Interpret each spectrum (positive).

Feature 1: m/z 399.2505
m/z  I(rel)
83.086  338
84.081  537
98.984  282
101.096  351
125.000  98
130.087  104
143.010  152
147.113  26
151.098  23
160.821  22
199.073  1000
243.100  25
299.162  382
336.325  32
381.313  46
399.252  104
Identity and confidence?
By mass alone: 130.087 C6H12NO2+, 101.096 C6H13O+, 84.081 C5H10N+, 83.086 C6H11+. Retention 5.2 min.

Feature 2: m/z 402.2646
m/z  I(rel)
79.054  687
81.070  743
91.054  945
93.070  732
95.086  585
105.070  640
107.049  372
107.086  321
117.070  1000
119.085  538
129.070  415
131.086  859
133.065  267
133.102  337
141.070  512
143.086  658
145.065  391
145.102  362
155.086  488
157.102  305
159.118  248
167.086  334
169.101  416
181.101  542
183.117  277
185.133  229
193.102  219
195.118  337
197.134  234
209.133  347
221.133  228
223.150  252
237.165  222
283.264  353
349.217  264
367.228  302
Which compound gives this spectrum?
Assigned ions: 117.070 C9H9+, 91.054 C7H7+. Likely formula C24H32O4 ([M+NH4]+, ion C24H36NO4+). Retention 5.4 min.
Possible structures for C24H32O4 [M+NH4]+ (probability): Resibufogenin, CC12CCC(O)CC1CCC1C2CCC2(C)C(c3ccc(=O)oc3)CC3OC312, p=0.09 | CC(c1ccccc1)C(O)C=CC1C2CCC(O2)C1CCC=CCCC(=O)O, p=0.07 | other, p=0.84

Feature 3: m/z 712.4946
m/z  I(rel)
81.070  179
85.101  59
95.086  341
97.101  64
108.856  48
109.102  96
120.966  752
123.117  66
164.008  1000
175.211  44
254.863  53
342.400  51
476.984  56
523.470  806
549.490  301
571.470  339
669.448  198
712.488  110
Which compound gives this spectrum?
By mass alone: 123.117 C9H15+, 109.102 C8H13+, 97.101 C7H13+, 95.086 C7H11+, 85.101 C6H13+, 81.070 C6H9+. Retention 5.4 min.

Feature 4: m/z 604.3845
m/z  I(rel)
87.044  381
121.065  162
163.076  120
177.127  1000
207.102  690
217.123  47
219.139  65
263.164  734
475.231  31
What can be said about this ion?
Fragment formulas: 263.164 C16H23O3+, 177.127 C12H17O+. Likely Cc1cc(CCC(=O)OCCOCCOCCOC(=O)CCc2cc(C)c(O)c(C(C)(C)C)c2)cc(C(C)(C)C)c1O (C34H50O8, [M+NH4]+). Retention 5.4 min.
Possible structures for C34H50O8 [M+NH4]+ (probability): Cc1cc(CCC(=O)OCCOCCOCCOC(=O)CCc2cc(C)c(O)c(C(C)(C)C)c2)cc(C(C)(C)C)c1O, p=0.85 | other, p=0.15

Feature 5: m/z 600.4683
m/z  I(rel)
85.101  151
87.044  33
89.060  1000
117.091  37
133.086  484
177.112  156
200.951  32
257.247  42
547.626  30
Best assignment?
Main product ions: 177.112 C8H17O4+, 133.086 C6H13O3+, 89.060 C4H9O2+, 85.101 C6H13+. [M+NH4]+ of C30H62O10; probably Polidocanol, CCCCCCCCCCCCOCCOCCOCCOCCOCCOCCOCCOCCOCCO or a near isomer. Retention 5.4 min.
Possible structures for C30H62O10 [M+NH4]+ (probability): Polidocanol, CCCCCCCCCCCCOCCOCCOCCOCCOCCOCCOCCOCCOCCO, p=0.87 | other, p=0.13

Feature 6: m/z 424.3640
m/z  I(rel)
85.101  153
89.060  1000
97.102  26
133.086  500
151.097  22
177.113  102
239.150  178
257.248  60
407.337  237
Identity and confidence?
Main product ions: 407.337 C22H47O6+, 239.150 C10H23O6+. [M+NH4]+ of C22H46O6; probably Laureth-5, CCCCCCCCCCCCOCCOCCOCCOCCOCCO or a near isomer. Retention 5.5 min.
Possible structures for C22H46O6 [M+NH4]+ (probability): Laureth-5, CCCCCCCCCCCCOCCOCCOCCOCCOCCO, p=0.82 | other, p=0.18

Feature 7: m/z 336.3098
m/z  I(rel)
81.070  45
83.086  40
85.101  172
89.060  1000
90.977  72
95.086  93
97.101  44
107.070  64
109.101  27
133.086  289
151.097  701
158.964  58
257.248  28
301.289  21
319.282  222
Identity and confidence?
Assigned ions: 151.097 C6H15O4+, 107.070 C4H11O3+, 97.101 C7H13+, 95.086 C7H11+, 85.101 C6H13+, 81.070 C6H9+. [M+NH4]+ of C18H38O4; probably Triethylene Glycol Monododecyl Ether, CCCCCCCCCCCCOCCOCCOCCO or a near isomer. Retention 5.5 min.
Possible structures for C18H38O4 [M+NH4]+ (probability): Triethylene Glycol Monododecyl Ether, CCCCCCCCCCCCOCCOCCOCCO, p=0.71 | 2-[2-[2-(10-methylundecoxy)ethoxy]ethoxy]ethanol, CC(C)CCCCCCCCCOCCOCCOCCO, p=0.06 | 2-[2-[2-(3-methylundecoxy)ethoxy]ethoxy]ethanol, CCCCCCCCC(C)CCOCCOCCOCCO, p=0.05 | 2-[2-[2-(9-methylundecoxy)ethoxy]ethoxy]ethanol, CCC(C)CCCCCCCCOCCOCCOCCO, p=0.04 | 2-[2-[2-(5-methylundecoxy)ethoxy]ethoxy]ethanol, CCCCCCC(C)CCCCOCCOCCOCCO, p=0.03 | other, p=0.11

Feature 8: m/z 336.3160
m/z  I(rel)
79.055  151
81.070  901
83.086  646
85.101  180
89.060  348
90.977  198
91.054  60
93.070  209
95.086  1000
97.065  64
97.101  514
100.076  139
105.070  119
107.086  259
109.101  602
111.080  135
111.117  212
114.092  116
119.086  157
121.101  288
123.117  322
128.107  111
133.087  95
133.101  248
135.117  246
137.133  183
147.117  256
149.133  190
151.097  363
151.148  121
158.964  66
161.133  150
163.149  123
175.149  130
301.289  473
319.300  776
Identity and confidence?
By mass alone: 123.117 C9H15+, 121.101 C9H13+, 109.101 C8H13+, 97.101 C7H13+, 95.086 C7H11+, 89.060 C4H9O2+, 83.086 C6H11+, 81.070 C6H9+. Retention 5.5 min.

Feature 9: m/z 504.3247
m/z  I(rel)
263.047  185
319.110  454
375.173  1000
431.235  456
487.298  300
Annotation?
Fragments: 431.235 C25H36O4P+, 375.173 C21H28O4P+. Tentatively CC(C)(C)c1cc2c(c(C(C)(C)C)c1)OP(=O)(O)Oc1c(cc(C(C)(C)C)cc1C(C)(C)C)C2 (C29H43O4P, [M+NH4]+). Retention 5.6 min.
Possible structures for C29H43O4P [M+NH4]+ (probability): CC(C)(C)c1cc2c(c(C(C)(C)C)c1)OP(=O)(O)Oc1c(cc(C(C)(C)C)cc1C(C)(C)C)C2, p=0.63 | other, p=0.37

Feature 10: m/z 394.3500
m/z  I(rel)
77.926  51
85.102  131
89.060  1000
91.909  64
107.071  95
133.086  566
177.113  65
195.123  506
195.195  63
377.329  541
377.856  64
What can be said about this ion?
By mass alone: 133.086 C6H13O3+, 107.071 C4H11O3+, 89.060 C4H9O2+, 85.102 C6H13+. Retention 5.6 min.

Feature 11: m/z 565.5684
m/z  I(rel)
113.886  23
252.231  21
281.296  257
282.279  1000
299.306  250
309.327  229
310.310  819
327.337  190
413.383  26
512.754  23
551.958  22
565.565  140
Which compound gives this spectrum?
Assigned ions: 310.310 C20H40NO+, 282.279 C18H36NO+, 281.296 C18H37N2+. [M+H]+ of C36H72N2O2; probably N-[2-(hexadecanoylamino)ethyl]octadecanamide, CCCCCCCCCCCCCCCCCC(=O)NCCNC(=O)CCCCCCCCCCCCCCC or a near isomer. Class: Fatty Acyls. Retention 5.6 min.
Possible structures for C36H72N2O2 [M+H]+ (probability): N-[2-(hexadecanoylamino)ethyl]octadecanamide, CCCCCCCCCCCCCCCCCC(=O)NCCNC(=O)CCCCCCCCCCCCCCC, p=0.73 | other, p=0.27

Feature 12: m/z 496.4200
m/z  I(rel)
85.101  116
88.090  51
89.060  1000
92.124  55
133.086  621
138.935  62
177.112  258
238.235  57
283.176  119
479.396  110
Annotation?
[M+NH4]+ of C26H54O7; a weak lead is 3,6,9,12,15,18-Hexaoxadotriacontan-1-ol, CCCCCCCCCCCCCCOCCOCCOCCOCCOCCOCCO or something close to it. Class: Organooxygen compounds. Retention 5.7 min.
Possible structures for C26H54O7 [M+NH4]+ (probability): 3,6,9,12,15,18-Hexaoxadotriacontan-1-ol, CCCCCCCCCCCCCCOCCOCCOCCOCCOCCOCCO, p=0.56 | other, p=0.44

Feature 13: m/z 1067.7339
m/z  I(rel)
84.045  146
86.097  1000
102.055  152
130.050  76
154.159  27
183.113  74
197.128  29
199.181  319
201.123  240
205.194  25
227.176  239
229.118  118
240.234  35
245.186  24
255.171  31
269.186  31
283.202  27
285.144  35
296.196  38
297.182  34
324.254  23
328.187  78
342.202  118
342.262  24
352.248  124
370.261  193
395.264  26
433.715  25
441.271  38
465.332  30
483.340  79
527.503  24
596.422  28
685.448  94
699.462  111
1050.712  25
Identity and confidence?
Assigned ions: 370.261 C21H32N5O+, 227.176 C12H23N2O2+, 201.123 C9H17N2O3+, 199.181 C11H23N2O+, 102.055 C4H8NO2+, 86.097 C5H12N+. Likely formula C54H95N7O13 ([M+NH4]+, ion C54H99N8O13+). Class: Peptidomimetics. Retention 5.8 min.
Possible structures for C54H95N7O13 [M+NH4]+ (probability): Surfactin D, CC(C)CCCCCCCCCCC1CC(=O)NC(CCC(=O)O)C(=O)NC(CC(C)C)C(=O)NC(CC(C)C)C(=O)NC(C(C)C)C(=O)NC(CC(=O)O)C(=O)NC(CC(C)C)C(=O)NC(CC(C)C)C(=O)O1, p=0.10 | other, p=0.90

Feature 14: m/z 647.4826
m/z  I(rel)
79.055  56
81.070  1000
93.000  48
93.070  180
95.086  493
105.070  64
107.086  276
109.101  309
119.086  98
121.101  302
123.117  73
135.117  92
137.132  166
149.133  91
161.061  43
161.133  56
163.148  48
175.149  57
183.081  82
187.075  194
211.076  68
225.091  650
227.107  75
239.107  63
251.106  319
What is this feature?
Peaks explained: 225.091 C15H13O2+, 95.086 C7H11+, 81.070 C6H9+. Best ion formula, uncertain: C46H63O2+. Retention 5.9 min.

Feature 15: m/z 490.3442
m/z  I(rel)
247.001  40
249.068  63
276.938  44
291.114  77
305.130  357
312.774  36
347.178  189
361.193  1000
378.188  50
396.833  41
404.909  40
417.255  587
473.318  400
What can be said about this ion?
Assigned ions: 417.255 C25H38O3P+, 361.193 C21H30O3P+. Best ion formula, uncertain: C29H49NO3P+. Retention 6.0 min.
Possible structures for C29H45O3P [M+NH4]+ (probability): bis(2,4-ditert-butylphenyl) methyl phosphite, COP(Oc1ccc(C(C)(C)C)cc1C(C)(C)C)Oc1ccc(C(C)(C)C)cc1C(C)(C)C, p=0.30 | CC(C)(C)c1ccc(OP(C)(=O)Oc2ccc(C(C)(C)C)cc2C(C)(C)C)c(C(C)(C)C)c1, p=0.11 | other, p=0.59

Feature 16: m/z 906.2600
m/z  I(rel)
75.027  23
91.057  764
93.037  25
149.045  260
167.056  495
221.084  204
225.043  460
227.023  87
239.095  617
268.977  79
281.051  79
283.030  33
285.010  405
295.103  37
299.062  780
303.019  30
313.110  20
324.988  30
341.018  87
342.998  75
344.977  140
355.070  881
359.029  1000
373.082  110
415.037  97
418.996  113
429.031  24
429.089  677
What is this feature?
Reads as siloxane background ion. Retention 6.4 min.

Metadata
Source: Bacillus
MS platform: Q Exactive
Medium: M solid medium
Strain: 6639
Setting: 37 C incubation
Data set: Bacillus 6639
Tags: Bacillus 6639
Accession: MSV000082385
